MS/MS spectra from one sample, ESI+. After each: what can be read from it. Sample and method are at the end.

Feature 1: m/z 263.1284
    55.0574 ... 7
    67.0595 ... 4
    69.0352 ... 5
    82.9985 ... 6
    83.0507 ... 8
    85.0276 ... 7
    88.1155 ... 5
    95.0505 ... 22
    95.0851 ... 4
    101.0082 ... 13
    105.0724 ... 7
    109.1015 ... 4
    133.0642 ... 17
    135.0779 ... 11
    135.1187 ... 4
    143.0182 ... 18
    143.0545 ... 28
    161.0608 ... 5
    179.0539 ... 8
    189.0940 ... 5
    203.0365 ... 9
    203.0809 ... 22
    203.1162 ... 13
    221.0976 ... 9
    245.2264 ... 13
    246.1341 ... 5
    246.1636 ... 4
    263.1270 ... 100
Ion formula C15H19O4+; adduct and structure open. This scan alone may not settle the call. tR 1.0 min.

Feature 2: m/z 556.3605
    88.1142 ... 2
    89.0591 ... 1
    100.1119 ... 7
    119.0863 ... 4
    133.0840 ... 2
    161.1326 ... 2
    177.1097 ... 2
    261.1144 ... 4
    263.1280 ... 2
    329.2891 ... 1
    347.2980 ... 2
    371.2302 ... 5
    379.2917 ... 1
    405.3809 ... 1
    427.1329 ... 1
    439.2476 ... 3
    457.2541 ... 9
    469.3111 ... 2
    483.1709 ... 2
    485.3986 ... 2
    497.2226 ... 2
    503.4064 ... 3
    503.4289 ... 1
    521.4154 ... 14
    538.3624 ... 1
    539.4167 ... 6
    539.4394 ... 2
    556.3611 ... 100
By mass alone: 161.1326 C12H17+, 119.0863 C9H11+, 100.1119 C6H14N+, 89.0591 C4H9O2+. tR 1.0 min.

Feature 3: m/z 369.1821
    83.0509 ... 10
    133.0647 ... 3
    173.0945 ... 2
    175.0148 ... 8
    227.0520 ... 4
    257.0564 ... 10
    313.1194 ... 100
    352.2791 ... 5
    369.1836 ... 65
Tentative composition C21H25N2O4+. tR 0.8 min.
Assigned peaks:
- m/z 257.0564 C13H9N2O4+
- m/z 313.1194 C17H17N2O4+ loss of C4H8
- m/z 369.1836 C21H25N2O4+ precursor

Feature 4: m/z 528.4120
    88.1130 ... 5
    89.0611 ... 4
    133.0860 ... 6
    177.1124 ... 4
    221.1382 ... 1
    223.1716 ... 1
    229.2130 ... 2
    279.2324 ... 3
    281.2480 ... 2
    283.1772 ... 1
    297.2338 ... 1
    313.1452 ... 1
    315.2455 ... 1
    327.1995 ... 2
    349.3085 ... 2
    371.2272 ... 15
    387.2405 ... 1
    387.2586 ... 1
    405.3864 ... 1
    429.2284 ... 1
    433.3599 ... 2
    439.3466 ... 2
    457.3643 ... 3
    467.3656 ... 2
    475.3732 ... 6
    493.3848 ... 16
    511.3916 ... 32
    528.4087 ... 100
Ion formula C26H58NO9+; adduct and structure open. This scan alone may not settle the call. tR 1.0 min.

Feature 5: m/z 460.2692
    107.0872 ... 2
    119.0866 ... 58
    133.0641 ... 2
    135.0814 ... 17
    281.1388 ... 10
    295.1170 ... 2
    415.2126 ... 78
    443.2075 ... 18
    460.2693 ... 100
Tentative composition C26H38NO6+. tR 0.7 min.
Assigned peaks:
- m/z 119.0866 C9H11+
- m/z 135.0814 C9H11O+
- m/z 281.1388 C15H21O5+
- m/z 415.2126 C24H31O6+ loss of C2H7N
- m/z 460.2693 C26H38NO6+ precursor

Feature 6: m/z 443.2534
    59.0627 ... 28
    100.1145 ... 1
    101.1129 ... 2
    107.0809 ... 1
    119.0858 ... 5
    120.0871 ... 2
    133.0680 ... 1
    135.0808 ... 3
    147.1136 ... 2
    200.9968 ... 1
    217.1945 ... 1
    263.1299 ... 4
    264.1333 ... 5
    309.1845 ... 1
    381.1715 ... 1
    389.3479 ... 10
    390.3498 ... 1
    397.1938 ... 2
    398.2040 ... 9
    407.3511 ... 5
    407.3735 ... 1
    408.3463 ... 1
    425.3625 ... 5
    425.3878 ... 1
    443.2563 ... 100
By mass alone: 135.0808 C9H11O+, 119.0858 C9H11+. tR 1.0 min.

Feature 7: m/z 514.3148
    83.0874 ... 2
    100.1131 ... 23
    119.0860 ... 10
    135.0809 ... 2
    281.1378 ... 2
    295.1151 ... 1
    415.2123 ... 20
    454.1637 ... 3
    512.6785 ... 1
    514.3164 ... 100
Candidate ion formulas, none certain: C30H44NO6+ (77% of fragment height). Assuming C30H44NO6+: fragments: 415.2123 C24H31O6+, 281.1378 C15H21O5+, 135.0809 C9H11O+, 119.0860 C9H11+, 100.1131 C6H14N+. tR 0.7 min.

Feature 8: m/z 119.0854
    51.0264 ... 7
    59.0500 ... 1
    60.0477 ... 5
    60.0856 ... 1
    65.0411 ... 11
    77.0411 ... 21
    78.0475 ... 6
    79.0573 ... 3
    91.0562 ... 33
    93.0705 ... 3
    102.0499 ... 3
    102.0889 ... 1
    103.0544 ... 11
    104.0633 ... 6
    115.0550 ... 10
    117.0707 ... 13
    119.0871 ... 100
Tentative composition C9H11+. Possibly formed in the source. tR 0.7 min.

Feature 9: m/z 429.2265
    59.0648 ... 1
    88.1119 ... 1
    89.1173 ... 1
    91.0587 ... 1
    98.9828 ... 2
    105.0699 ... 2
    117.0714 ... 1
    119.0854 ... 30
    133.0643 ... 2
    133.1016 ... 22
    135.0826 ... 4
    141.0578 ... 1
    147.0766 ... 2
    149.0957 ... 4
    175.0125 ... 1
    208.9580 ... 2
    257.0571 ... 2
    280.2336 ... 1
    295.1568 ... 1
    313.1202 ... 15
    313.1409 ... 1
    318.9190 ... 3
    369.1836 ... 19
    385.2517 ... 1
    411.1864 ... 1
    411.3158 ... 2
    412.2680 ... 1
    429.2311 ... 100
By mass alone: 147.0766 C5H11N2O3+, 133.1016 C10H13+, 119.0854 C9H11+, 105.0699 C8H9+. tR 0.8 min.

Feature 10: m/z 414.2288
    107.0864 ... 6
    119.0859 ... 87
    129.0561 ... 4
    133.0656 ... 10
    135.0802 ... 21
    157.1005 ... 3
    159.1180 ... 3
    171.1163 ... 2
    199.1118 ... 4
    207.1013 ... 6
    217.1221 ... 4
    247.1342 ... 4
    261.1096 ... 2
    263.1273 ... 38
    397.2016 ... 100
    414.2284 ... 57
Likely formula C24H28O5 ([M+NH4]+, ion C24H32NO5+). tR 0.8 min.
Assigned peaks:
- m/z 107.0864 C8H11+
- m/z 119.0859 C9H11+
- m/z 133.0656 C9H9O+
- m/z 135.0802 C9H11O+
- m/z 199.1118 C14H15O+
- m/z 207.1013 C12H15O3+
- m/z 247.1342 C15H19O3+
- m/z 263.1273 C15H19O4+
- m/z 397.2016 C24H29O5+ loss of NH3
- m/z 414.2284 C24H32NO5+ precursor

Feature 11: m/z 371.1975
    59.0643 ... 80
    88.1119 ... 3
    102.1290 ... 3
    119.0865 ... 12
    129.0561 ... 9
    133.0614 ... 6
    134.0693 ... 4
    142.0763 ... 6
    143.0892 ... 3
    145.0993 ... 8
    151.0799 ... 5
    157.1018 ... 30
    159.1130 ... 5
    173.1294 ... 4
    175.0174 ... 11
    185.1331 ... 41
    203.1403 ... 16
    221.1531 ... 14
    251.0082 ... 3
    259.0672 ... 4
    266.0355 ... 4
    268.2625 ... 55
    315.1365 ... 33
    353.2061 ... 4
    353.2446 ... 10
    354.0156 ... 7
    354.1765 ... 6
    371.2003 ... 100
Neutral losses: C4H8 to 315.1365. By mass alone: 157.1018 C12H13+, 119.0865 C9H11+. tR 1.0 min.

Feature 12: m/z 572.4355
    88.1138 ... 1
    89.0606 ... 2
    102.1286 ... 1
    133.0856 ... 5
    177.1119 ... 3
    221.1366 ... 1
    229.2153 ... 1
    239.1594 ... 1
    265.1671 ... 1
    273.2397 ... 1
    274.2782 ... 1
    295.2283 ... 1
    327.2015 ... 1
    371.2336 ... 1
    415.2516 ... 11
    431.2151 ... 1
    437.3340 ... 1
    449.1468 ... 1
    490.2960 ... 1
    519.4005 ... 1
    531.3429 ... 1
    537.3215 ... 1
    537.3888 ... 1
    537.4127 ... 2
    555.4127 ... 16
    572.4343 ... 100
Tentatively CCCCCCCCCCOCCOCCOCCOCCOCCOCCOCCOCCOCCO or a related isomer (C28H58O10, [M+NH4]+). Class: Organooxygen compounds. tR 1.0 min.
Structure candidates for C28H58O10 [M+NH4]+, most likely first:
- CCCCCCCCCCOCCOCCOCCOCCOCCOCCOCCOCCOCCO 51%
- CC(C)CCCCCCCOCCOCCOCCOCCOCCOCCOCCOCCOCCO 6%
- something else 43%
Assigned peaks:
- m/z 89.0606 C4H9O2+
- m/z 133.0856 C6H13O3+
- m/z 177.1119 C8H17O4+
- m/z 229.2153 C14H29O2+
- m/z 295.2283 C18H31O3+
- m/z 327.2015 C14H31O8+
- m/z 555.4127 C28H59O10+ loss of NH3
- m/z 572.4343 C28H62NO10+ precursor

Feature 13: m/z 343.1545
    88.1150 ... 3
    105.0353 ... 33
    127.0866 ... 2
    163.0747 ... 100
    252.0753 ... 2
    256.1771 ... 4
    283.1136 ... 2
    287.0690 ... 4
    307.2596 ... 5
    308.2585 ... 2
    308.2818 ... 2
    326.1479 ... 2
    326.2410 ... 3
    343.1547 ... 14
Tentative composition C20H23O5+. This ion alone may not settle the call. tR 0.9 min.

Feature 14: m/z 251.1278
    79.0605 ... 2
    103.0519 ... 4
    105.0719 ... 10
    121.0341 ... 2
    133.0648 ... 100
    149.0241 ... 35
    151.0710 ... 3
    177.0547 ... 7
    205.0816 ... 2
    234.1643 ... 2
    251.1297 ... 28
Likely formula C14H18O4 ([M+H]+, ion C14H19O4+). Class: Benzene and substituted derivatives. tR 0.8 min.
Assigned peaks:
- m/z 133.0648 C9H9O+
- m/z 149.0241 C8H5O3+
- m/z 177.0547 C10H9O3+ loss of C4H10O
- m/z 251.1297 C14H19O4+ precursor

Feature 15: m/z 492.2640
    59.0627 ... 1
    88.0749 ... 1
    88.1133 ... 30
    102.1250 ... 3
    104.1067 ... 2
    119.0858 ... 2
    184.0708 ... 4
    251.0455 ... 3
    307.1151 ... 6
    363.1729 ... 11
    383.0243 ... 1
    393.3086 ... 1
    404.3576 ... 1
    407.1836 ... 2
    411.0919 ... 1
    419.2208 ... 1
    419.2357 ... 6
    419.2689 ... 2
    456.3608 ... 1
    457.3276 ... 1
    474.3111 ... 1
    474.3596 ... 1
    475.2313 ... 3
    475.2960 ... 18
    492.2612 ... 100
By mass alone: 119.0858 C9H11+, 104.1067 C5H14NO+. tR 0.9 min.

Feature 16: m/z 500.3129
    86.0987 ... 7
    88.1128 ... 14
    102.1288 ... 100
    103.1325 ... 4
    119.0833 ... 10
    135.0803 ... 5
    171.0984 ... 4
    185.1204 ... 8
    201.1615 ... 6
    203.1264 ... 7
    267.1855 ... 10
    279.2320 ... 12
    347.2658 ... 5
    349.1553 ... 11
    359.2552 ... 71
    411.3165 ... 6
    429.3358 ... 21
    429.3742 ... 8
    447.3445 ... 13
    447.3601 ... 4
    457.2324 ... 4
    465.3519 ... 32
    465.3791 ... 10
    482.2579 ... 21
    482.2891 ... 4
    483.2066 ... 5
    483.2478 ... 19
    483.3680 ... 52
Tentative composition C29H38N7O+. tR 1.0 min.
Structure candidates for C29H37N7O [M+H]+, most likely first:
- CCCN(CCC)Cc1ccc(NC(=O)c2ccc(CN(Cc3ncc[nH]3)Cc3ncc[nH]3)cc2)cc1 15%
- CCCN(CCC)Cc1ccc(NC(=O)c2ccc(CN(Cc3ccn[nH]3)Cc3ncc[nH]3)cc2)cc1 4%
- something else 81%
Assigned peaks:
- m/z 88.1128 C5H14N+
- m/z 102.1288 C6H16N+
- m/z 135.0803 C9H11O+
- m/z 267.1855 C18H23N2+
- m/z 279.2320 C16H29N3O+•
- m/z 359.2552 C19H31N6O+

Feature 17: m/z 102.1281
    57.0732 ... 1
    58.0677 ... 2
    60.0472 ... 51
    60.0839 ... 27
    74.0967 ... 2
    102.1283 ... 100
Tentative composition C6H16N+. tR 1.0 min.

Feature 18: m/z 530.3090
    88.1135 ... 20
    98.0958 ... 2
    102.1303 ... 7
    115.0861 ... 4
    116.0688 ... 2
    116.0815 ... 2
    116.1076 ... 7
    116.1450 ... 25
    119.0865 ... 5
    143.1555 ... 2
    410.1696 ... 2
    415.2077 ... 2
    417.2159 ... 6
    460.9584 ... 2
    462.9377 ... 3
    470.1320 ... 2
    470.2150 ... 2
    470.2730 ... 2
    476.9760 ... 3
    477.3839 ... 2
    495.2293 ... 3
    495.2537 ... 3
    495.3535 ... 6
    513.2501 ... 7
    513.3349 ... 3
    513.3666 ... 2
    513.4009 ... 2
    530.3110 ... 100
By mass alone: 119.0865 C9H11+, 116.1076 C6H14NO+, 116.0815 C4H10N3O+, 115.0861 C5H11N2O+, 98.0958 C6H12N+. tR 0.7 min.

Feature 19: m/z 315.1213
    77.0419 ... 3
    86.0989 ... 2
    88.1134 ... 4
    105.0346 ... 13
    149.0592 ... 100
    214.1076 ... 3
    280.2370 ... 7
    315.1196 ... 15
[M+H]+ of C18H18O5, probably Diethylene glycol dibenzoate, O=C(OCCOCCOC(=O)c1ccccc1)c1ccccc1. This scan alone may not settle the call. tR 0.7 min.
Structure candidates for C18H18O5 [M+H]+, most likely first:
- Diethylene glycol dibenzoate, O=C(OCCOCCOC(=O)c1ccccc1)c1ccccc1 76%
- something else 24%
Assigned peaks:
- m/z 105.0346 C7H5O+ benzoyl
- m/z 149.0592 C9H9O2+ (*CCOC(=O)c1ccccc1)
- m/z 315.1196 C18H19O5+ precursor

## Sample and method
Source: Homo sapiens
This injection: method: reversed-phase LC-MS, positive mode, QTOF; clinical group: healthy control; material: plasma; treatment: peak exercise
Dataset: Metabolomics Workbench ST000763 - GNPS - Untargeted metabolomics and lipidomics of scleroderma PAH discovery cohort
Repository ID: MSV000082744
